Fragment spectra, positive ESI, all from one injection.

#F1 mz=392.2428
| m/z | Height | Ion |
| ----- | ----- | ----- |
| 97.0624 | 386 |  |
| 107.0836 | 414 |  |
| 123.0785 | 386 |  |
| 149.0224 | 1002 | C8H5O3+ |
| 167.9928 | 10000 |  |
| 168.9952 | 836 |  |
| 169.9882 | 834 |  |
| 221.1149 | 382 |  |
| 335.1809 | 394 |  |
| 392.2456 | 1165 | precursor |
-> Best ion formula, uncertain: C22H34NO5+. This spectrum alone may not be enough to confirm it. (p = 0.64). It comes off at 11.3 min.

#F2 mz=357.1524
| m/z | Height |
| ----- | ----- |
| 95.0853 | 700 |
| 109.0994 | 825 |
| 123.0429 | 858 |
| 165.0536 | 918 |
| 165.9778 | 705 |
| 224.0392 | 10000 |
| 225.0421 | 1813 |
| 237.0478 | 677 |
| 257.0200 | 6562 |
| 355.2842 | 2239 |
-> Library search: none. Formula: undetermined. Small ions: 95.0853 C7H11+. It comes off at 8.0 min.

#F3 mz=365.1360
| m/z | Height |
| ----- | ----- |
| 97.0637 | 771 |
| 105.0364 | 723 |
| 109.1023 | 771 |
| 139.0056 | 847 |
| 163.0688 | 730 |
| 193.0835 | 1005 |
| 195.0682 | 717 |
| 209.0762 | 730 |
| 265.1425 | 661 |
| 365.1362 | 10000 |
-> Best ion formula, uncertain: C20H22NaO5+. Another ion of the same compound would help confirm this. It comes off at 7.2 min.

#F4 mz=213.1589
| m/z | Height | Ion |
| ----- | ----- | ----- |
| 81.0475 | 549 |  |
| 95.0862 | 508 | C7H11+ |
| 98.0600 | 514 | C5H8NO+ |
| 114.0917 | 1792 | C6H12NO+ (loss of C5H9NO) |
| 123.0791 | 1052 |  |
| 125.0704 | 10000 | C6H9N2O+ (loss of C5H12O) |
| 126.0735 | 922 |  |
| 140.1067 | 5781 | C8H14NO+ (loss of C3H7NO) |
| 167.1200 | 534 |  |
| 186.1512 | 770 |  |
-> Best ion formula, uncertain: C11H21N2O2+. (p = 0.58). It comes off at 4.3 min.

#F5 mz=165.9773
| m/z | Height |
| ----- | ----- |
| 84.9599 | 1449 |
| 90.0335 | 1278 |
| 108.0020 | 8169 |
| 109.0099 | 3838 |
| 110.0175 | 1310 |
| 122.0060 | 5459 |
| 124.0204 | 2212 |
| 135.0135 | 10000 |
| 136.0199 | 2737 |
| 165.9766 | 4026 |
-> Best ion formula, uncertain: C7H4NS2+. Another ion of the same compound would help confirm this. Much of the strong signal is not assigned to this ion. It comes off at 4.5 min.

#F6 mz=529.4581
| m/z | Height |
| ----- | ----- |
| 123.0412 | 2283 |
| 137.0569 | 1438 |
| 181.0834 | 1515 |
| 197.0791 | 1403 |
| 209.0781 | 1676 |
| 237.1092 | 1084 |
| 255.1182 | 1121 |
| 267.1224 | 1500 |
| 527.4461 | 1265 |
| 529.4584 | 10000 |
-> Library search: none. Formula: undetermined. It comes off at 10.4 min.

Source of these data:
Source given for the study: food metagenome
MS platform: maXis
Method: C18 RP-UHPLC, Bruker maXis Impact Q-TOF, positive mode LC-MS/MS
Material: food and beverage
Extract: ethanol
Study: Global Foodomics dataset 3500
